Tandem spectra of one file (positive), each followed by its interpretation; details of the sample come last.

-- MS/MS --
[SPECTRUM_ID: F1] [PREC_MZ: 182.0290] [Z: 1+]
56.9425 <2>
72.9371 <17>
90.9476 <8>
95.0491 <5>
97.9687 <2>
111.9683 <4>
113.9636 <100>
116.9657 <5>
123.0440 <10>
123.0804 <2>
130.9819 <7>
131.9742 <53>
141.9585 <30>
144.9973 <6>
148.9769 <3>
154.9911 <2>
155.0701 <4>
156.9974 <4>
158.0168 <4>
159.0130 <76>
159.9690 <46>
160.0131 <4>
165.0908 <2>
Formula: undetermined. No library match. It comes off at 26 s.

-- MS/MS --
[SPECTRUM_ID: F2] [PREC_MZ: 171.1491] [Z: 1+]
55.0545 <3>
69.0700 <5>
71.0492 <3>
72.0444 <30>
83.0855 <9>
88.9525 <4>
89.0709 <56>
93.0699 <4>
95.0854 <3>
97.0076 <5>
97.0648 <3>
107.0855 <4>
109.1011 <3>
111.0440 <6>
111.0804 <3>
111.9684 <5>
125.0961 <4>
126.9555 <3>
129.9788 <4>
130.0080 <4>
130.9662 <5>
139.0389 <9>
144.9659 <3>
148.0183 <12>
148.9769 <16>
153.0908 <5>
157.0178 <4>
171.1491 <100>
Tentatively 3-Cyclohexyl-1,1-dimethylurea, CN(C)C(=O)NC1CCCCC1 or a related isomer (C9H18N2O, [M+H]+). It comes off at 22 s.
Ranked candidates for C9H18N2O [M+H]+: 3-Cyclohexyl-1,1-dimethylurea, CN(C)C(=O)NC1CCCCC1: 47%; other: 53%
Peaks: 171.1491 = precursor; 125.0961 = C8H13O+; 111.0804 = C7H11O+; 109.1011 = C8H13+; 107.0855 = C8H11+; 97.0648 = C6H9O+; 95.0854 = C7H11+; 93.0699 = C7H9+; 89.0709 = C3H9N2O+; 83.0855 = C6H11+; 72.0444 = C3H6NO+; 71.0492 = C4H7O+; 69.0700 = C5H9+; 55.0545 = C4H7+

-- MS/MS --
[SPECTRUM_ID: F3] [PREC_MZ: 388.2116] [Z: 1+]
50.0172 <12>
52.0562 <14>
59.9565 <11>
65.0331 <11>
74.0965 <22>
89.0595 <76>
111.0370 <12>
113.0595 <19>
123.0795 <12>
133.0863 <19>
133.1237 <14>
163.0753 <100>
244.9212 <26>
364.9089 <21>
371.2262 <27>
Tentative composition C22H30NO5+. This spectrum alone may not be enough to confirm it. It comes off at 21 s.
Peaks: 163.0753 = C10H11O2+; 123.0795 = C8H11O+; 113.0595 = C6H9O2+

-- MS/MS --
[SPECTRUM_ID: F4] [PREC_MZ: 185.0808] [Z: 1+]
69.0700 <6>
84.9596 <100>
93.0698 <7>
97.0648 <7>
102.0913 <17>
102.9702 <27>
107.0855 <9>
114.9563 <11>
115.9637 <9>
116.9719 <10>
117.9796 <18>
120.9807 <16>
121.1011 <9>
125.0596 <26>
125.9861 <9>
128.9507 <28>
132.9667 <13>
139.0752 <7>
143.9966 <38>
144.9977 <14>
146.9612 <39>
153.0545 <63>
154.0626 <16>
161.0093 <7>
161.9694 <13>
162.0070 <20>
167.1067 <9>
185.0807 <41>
The ion is C9H13O4+. A better scan would help confirm this. Much of the strong signal is not assigned to this ion. It comes off at 27 s.

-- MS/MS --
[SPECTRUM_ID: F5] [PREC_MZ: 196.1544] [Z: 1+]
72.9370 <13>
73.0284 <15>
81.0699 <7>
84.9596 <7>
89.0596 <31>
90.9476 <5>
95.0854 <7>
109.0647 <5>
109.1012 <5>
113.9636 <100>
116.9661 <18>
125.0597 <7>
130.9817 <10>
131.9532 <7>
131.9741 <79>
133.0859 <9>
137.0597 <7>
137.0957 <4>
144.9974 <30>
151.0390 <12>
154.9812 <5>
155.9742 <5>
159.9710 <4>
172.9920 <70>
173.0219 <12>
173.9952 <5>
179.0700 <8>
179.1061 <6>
Likely formula C8H18O4 ([M+NH4]+, ion C8H22NO4+). Much of the strong signal is not assigned to this ion. It comes off at 23 s.

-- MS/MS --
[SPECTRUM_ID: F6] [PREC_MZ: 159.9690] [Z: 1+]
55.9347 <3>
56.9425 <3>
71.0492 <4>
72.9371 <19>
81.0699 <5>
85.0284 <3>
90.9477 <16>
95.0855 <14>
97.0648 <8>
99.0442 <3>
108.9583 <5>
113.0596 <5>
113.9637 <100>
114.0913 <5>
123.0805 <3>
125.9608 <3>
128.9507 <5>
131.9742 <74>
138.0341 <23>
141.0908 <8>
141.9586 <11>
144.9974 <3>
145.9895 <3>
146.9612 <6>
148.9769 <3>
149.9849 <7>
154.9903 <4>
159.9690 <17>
Probably not a sample metabolite as such: iron adduct ion, FeC3H6NO3+. It comes off at 24 s.

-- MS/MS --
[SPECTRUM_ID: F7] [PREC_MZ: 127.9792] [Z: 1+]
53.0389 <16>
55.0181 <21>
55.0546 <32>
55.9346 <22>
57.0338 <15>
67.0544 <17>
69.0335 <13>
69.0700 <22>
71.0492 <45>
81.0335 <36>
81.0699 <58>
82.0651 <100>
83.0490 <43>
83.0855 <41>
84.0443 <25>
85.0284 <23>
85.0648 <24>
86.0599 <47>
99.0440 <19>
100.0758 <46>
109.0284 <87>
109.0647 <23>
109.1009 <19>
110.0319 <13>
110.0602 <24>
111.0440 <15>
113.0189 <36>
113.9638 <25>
Formula: undetermined. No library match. It comes off at 22 s.

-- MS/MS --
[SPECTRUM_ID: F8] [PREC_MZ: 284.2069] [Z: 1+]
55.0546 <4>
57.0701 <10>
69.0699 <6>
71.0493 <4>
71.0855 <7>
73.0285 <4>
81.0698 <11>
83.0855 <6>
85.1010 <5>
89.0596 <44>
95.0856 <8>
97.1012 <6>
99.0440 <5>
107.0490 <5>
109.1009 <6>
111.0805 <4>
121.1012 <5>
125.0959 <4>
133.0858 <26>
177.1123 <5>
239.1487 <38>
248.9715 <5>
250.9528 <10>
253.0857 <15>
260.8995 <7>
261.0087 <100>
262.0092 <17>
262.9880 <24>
The ion is C12H30NO6+. A better scan would help confirm this. It comes off at 26 s.

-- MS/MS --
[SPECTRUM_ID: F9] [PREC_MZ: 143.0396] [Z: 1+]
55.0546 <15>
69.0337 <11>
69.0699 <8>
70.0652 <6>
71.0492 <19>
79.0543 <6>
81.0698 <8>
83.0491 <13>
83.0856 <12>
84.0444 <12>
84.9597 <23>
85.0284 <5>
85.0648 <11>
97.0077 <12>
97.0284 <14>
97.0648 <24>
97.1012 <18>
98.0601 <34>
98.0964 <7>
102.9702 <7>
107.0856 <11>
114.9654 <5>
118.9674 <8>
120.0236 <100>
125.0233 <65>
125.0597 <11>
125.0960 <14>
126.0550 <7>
Small ions: 98.0601 C5H8NO+, 97.0648 C6H9O+, 84.0444 C4H6NO+, 83.0491 C5H7O+, 81.0698 C6H9+, 79.0543 C6H7+, 71.0492 C4H7O+, 70.0652 C4H8N+, 69.0699 C5H9+, 69.0337 C4H5O+. Formula: undetermined. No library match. It comes off at 25 s.

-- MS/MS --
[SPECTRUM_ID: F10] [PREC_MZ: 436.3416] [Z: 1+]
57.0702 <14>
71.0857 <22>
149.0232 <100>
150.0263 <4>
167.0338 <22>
Likely formula C26H42O4 ([M+NH4]+, ion C26H46NO4+). Class: Benzene and substituted derivatives. It comes off at 20 s.
Ranked candidates for C26H42O4 [M+NH4]+: Dinonyl phthalate, CCCCCCCCCOC(=O)c1ccccc1C(=O)OCCCCCCCCC: 11%; Octyl decyl phthalate, CCCCCCCCCCOC(=O)c1ccccc1C(=O)OCCCCCCCC: 5%; 1-O-heptyl 2-O-undecyl benzene-1,2-dicarboxylate, CCCCCCCCCCCOC(=O)c1ccccc1C(=O)OCCCCCCC: 4%; bis(2-ethylheptyl) benzene-1,2-dicarboxylate, CCCCCC(CC)COC(=O)c1ccccc1C(=O)OCC(CC)CCCCC: 3%; other: 77%
Peaks: 167.0338 = C8H7O4+; 149.0232 = C8H5O3+; 71.0857 = C5H11+; 57.0702 = C4H9+

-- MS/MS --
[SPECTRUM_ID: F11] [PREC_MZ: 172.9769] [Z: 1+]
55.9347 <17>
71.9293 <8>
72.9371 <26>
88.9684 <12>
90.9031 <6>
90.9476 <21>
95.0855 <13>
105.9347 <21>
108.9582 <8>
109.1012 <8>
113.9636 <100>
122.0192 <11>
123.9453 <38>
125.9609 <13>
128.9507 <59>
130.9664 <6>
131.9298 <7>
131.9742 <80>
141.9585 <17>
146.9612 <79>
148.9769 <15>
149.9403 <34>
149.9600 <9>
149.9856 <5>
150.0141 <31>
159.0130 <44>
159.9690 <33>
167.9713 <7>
Reads as inorganic or metal-containing ion. It comes off at 20 s.

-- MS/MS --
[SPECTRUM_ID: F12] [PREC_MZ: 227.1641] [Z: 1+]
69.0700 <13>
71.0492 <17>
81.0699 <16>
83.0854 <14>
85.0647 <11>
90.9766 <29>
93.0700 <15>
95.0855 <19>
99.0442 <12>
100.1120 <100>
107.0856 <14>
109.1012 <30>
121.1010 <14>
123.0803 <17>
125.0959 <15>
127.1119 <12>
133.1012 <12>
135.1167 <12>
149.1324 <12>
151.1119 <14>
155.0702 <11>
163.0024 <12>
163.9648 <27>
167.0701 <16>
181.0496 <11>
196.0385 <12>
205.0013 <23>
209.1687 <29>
Likely formula C13H22O3 ([M+H]+, ion C13H23O3+). It comes off at 24 s.

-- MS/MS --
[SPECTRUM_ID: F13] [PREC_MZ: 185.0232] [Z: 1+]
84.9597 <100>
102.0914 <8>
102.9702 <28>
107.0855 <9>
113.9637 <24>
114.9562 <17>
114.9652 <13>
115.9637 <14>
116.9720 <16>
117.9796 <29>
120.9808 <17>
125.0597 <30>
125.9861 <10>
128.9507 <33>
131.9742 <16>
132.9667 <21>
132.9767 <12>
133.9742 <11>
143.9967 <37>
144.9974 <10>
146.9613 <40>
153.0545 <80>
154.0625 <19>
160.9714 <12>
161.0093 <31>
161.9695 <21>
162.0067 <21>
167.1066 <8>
Probably not a sample metabolite as such: calcium adduct ion, CaC5H9N2O3+. A better scan would help confirm this. It comes off at 23 s.

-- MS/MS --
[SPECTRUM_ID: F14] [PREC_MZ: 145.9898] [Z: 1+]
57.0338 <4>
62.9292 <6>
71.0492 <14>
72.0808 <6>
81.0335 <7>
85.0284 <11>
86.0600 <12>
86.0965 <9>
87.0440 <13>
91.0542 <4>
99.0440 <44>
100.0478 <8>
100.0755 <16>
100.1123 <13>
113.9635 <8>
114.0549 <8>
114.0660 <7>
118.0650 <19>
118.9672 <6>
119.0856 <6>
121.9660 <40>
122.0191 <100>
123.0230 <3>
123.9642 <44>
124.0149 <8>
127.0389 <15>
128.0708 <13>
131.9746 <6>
Formula: undetermined. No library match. It comes off at 21 s.

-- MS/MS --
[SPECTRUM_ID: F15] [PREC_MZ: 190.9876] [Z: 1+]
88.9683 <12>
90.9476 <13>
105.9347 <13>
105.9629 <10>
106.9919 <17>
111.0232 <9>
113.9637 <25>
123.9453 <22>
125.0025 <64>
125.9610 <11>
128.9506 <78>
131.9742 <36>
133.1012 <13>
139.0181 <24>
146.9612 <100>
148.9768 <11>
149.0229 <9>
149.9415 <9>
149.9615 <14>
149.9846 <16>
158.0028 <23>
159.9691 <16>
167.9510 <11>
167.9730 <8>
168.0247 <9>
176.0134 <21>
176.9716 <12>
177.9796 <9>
Reads as inorganic or metal-containing ion. It comes off at 21 s.

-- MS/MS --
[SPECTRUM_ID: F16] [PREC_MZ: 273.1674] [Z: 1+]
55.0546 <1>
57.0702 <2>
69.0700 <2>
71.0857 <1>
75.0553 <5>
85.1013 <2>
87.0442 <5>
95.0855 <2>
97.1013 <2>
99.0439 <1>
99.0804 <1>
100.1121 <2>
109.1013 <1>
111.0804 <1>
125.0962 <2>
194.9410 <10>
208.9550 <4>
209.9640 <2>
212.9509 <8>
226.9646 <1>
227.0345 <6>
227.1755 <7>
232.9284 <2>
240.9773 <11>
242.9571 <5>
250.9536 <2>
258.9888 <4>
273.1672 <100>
Small ions: 109.1013 C8H13+, 100.1121 C6H14N+, 97.1013 C7H13+, 95.0855 C7H11+, 85.1013 C6H13+, 75.0553 C2H7N2O+, 71.0857 C5H11+, 69.0700 C5H9+, 57.0702 C4H9+, 55.0546 C4H7+. Formula: undetermined. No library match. It comes off at 26 s.

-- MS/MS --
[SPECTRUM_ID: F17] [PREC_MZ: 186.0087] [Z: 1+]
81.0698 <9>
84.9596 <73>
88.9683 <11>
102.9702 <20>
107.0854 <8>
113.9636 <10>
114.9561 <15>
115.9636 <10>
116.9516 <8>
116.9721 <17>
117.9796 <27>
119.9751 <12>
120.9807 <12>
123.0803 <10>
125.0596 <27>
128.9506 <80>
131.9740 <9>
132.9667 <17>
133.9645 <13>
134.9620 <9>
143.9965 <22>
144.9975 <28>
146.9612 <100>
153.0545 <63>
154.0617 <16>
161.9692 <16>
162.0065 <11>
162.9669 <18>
Reads as inorganic or metal-containing ion. A better scan would help confirm this. It comes off at 21 s.

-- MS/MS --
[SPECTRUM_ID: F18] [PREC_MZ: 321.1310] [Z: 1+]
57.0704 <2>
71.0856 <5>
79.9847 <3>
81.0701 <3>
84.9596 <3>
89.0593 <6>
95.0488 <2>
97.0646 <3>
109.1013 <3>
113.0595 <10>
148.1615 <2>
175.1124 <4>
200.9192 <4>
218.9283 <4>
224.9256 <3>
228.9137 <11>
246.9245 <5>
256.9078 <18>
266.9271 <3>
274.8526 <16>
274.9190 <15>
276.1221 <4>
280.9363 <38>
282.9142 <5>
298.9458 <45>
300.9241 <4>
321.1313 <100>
Tentative composition C12H26KO7+. This ion alone may not settle the call. Much of the strong signal is not assigned to this ion. It comes off at 26 s.

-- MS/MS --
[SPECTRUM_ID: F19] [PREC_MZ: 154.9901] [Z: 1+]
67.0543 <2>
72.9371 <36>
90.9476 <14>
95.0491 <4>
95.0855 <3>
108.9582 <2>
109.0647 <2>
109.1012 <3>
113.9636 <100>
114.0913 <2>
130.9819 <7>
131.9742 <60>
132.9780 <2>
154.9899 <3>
Reads as inorganic or metal-containing ion. It comes off at 27 s.

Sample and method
MS platform: Q Exactive
This injection: method: C18 positive ESI Q Exactive Plus; run type: blank
Title: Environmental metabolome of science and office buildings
Tags: built environment
